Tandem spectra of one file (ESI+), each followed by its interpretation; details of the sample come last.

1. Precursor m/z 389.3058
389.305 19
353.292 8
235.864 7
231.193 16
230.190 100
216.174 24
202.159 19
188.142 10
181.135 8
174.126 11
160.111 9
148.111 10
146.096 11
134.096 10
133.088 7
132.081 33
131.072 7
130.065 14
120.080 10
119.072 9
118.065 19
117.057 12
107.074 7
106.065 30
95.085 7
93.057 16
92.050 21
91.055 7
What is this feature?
By mass alone: 130.065 C9H8N+, 118.065 C8H8N+, 106.065 C7H8N+, 95.085 C7H11+, 92.050 C6H6N+. No confident formula. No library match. Elutes at 500 s.

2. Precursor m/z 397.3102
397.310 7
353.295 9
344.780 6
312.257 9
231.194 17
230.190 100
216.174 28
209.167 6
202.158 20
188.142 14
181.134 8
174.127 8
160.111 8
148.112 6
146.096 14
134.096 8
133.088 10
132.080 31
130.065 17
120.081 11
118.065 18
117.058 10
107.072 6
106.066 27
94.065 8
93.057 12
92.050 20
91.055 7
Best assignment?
By mass alone: 130.065 C9H8N+, 118.065 C8H8N+, 106.066 C7H8N+, 94.065 C6H8N+, 92.050 C6H6N+. No confident formula. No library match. Elutes at 500 s.

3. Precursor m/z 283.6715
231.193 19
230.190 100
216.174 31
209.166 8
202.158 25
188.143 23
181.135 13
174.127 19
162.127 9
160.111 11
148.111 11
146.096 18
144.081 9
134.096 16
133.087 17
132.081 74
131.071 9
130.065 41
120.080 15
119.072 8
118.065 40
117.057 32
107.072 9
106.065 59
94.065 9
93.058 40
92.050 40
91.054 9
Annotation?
No confident formula. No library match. Elutes at 502 s.

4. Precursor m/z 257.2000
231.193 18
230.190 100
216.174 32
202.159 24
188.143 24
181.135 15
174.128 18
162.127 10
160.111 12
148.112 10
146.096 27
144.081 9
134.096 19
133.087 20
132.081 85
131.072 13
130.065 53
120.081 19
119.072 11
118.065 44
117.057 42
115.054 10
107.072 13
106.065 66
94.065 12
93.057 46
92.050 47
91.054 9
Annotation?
Tentative composition C17H25N2+. Another ion of the same compound would help confirm this. (p = 0.84). Elutes at 503 s.
Assigned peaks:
m/z 91.054 C7H7+ (loss of C10H18N2)
m/z 92.050 C6H6N+ (loss of C11H19N)
m/z 93.057 C6H7N+•
m/z 94.065 C6H8N+ (loss of C11H17N)
m/z 106.065 C7H8N+ (loss of C10H17N)
m/z 107.072 C7H9N+•
m/z 115.054 C9H7+ (loss of C8H18N2)
m/z 117.057 C8H7N+•
m/z 118.065 C8H8N+ (loss of C9H17N)
m/z 130.065 C9H8N+ (loss of C8H17N)

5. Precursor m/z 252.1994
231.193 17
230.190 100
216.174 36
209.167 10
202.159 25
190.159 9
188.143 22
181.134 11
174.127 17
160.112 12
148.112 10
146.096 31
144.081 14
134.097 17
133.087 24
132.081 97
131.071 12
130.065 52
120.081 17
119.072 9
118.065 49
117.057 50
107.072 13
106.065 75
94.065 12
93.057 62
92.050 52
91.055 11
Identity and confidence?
No confident formula. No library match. Elutes at 503 s.

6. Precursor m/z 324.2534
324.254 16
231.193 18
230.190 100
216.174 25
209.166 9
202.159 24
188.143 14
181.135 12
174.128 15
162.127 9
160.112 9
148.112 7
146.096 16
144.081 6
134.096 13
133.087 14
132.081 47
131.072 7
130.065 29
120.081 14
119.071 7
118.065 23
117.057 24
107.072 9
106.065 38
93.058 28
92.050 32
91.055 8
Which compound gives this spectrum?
Likely formula C19H33NO3 ([M+H]+, ion C19H34NO3+). (p = 0.81). Elutes at 504 s.
Assigned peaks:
m/z 91.055 C7H7+
m/z 92.050 C6H6N+
m/z 93.058 C6H7N+•
m/z 106.065 C7H8N+
m/z 117.057 C8H7N+•
m/z 118.065 C8H8N+
m/z 130.065 C9H8N+ (loss of C10H26O3)
m/z 324.254 precursor

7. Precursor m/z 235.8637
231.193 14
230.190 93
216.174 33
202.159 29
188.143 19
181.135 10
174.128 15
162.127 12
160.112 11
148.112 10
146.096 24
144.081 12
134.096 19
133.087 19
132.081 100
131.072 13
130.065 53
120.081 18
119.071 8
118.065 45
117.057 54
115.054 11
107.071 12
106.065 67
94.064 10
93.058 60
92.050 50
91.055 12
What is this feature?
No confident formula. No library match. Elutes at 505 s.

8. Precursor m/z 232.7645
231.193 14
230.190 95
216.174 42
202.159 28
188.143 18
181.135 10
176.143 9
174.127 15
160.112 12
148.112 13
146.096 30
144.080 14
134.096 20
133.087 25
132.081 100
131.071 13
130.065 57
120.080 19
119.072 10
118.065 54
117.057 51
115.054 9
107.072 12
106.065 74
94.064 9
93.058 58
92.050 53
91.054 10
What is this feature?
No confident formula. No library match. Elutes at 505 s.

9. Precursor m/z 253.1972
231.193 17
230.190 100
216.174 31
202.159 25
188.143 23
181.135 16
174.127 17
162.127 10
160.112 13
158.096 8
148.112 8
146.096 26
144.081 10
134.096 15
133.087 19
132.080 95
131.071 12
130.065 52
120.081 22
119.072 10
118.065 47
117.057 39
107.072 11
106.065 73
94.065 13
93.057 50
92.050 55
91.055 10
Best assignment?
By mass alone: 91.055 C7H7+. No confident formula. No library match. Elutes at 505 s.

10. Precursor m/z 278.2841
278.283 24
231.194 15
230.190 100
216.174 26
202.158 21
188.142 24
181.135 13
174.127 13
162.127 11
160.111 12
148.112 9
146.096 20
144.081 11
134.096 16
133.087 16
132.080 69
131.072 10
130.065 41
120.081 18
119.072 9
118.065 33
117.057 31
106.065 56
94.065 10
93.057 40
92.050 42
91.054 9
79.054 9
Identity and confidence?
The ion is C19H36N+. This scan alone may not settle the call. Elutes at 506 s.

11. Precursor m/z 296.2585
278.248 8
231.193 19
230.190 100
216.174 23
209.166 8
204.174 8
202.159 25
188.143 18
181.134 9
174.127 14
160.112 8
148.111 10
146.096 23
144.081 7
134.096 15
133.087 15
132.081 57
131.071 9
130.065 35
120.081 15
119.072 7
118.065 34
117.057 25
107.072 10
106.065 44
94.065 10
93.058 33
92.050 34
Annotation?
Tentative composition C18H34NO2+. (p = 0.65). Elutes at 506 s.
Assigned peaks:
m/z 92.050 C6H6N+
m/z 93.058 C6H7N+•
m/z 94.065 C6H8N+
m/z 106.065 C7H8N+ (loss of C11H26O2)
m/z 118.065 C8H8N+ (loss of C10H26O2)
m/z 278.248 C18H32NO+ (loss of H2O)

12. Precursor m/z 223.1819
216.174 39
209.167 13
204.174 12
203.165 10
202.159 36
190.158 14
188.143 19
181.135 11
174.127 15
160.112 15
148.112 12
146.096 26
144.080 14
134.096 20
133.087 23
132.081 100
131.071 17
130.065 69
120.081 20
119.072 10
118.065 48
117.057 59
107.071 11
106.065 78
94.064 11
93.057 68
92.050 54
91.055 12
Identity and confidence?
Precursor loses C3H6 to 181.135. By mass alone: 106.065 C7H8N+, 92.050 C6H6N+, 91.055 C7H7+. No confident formula. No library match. Elutes at 507 s.

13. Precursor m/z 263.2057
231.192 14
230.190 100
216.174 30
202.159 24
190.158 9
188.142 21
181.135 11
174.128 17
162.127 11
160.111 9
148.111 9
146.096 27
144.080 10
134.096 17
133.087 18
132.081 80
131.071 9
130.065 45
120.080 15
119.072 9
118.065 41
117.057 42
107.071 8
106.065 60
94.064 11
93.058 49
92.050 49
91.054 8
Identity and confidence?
No confident formula. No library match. Elutes at 508 s.

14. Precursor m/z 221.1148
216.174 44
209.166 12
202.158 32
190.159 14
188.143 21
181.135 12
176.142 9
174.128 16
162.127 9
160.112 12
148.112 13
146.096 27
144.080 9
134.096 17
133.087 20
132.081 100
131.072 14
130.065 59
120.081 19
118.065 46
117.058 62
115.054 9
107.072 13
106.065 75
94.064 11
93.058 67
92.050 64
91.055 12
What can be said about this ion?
No confident formula. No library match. Elutes at 510 s.

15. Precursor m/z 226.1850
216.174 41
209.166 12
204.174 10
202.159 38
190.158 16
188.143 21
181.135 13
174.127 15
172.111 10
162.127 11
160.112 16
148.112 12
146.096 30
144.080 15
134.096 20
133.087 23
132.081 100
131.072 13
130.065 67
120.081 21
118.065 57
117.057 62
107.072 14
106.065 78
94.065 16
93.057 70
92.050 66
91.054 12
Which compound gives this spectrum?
No confident formula. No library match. Elutes at 510 s.

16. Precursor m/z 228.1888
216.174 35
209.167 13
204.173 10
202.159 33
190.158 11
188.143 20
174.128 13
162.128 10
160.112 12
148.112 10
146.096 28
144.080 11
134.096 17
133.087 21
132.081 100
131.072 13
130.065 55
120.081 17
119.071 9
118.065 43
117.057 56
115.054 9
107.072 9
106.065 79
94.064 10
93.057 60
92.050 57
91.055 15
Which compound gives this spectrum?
No confident formula. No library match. Elutes at 513 s.

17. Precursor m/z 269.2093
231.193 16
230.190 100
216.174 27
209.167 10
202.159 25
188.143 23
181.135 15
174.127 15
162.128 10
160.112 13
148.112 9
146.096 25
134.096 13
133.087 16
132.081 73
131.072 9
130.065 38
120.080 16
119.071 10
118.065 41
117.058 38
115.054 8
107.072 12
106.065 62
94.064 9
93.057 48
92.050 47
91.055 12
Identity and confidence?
No confident formula. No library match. Elutes at 513 s.

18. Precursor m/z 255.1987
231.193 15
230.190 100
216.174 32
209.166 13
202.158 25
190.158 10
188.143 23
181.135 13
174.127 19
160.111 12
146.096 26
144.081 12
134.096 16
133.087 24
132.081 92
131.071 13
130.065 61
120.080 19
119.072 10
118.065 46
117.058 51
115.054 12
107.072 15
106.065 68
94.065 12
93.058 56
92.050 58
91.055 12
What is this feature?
No confident formula. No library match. Elutes at 514 s.

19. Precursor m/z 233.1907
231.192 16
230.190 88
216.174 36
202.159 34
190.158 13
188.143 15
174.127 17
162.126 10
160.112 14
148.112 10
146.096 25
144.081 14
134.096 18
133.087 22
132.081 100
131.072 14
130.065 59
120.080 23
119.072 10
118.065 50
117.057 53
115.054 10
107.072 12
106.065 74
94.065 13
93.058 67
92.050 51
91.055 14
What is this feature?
By mass alone: 91.055 C7H7+. No confident formula. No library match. Elutes at 515 s.

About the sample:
Sample origin: Lamellodysidea (sponge)
Sample: extract: dichloromethane-methanol (1:1); material: frozen sponge tissue; method: C18 reversed phase, positive ESI, Bruker ImpactII Qq-TOF; setting: Solomon Islands
Title: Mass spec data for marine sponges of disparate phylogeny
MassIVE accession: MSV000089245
